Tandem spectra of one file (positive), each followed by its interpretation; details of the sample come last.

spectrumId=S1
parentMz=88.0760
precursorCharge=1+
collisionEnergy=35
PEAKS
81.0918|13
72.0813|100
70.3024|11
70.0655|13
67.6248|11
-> Ion formula probably C4H10NO+. Retention time: 19.2 min.

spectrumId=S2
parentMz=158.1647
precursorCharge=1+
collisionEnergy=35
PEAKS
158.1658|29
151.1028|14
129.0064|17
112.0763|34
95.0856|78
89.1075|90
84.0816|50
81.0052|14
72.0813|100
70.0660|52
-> C8H20N3+; most likely C8H19N3 as [M+H]+. No structure assigned. Retention time: 19.2 min.
Peak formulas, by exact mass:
  158.1658 C8H20N3+ (precursor)
  89.1075 C4H13N2+ (C4H7N lost)
  84.0816 C5H10N+ (C3H10N2 lost)
  72.0813 C4H10N+ (C4H10N2 lost)
  70.0660 C4H8N+ (C4H12N2 lost)
Possible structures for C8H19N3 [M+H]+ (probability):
  NCC=CCNCCCCN (in silico) 0.20
  other 0.80

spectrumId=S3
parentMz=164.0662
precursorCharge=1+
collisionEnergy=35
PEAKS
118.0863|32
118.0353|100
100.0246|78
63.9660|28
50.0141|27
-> Probably not a sample metabolite as such: magnesium adduct ion, MgC6H10N3O+. This scan alone may not settle the call. Retention time: 19.2 min.

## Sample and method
Species: Mus musculus
Acquired on: Thermo Q Exactive Orbitrap
Study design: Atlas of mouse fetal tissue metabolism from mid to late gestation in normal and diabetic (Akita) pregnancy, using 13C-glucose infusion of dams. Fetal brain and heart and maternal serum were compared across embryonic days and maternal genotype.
Health: normal pregnancy (euglycemic)
Time: embryonic day 10
Material: fetal brain
Genotype: wild type dam
Treatment: 13C-glucose infusion of dam for 3 hours
Project: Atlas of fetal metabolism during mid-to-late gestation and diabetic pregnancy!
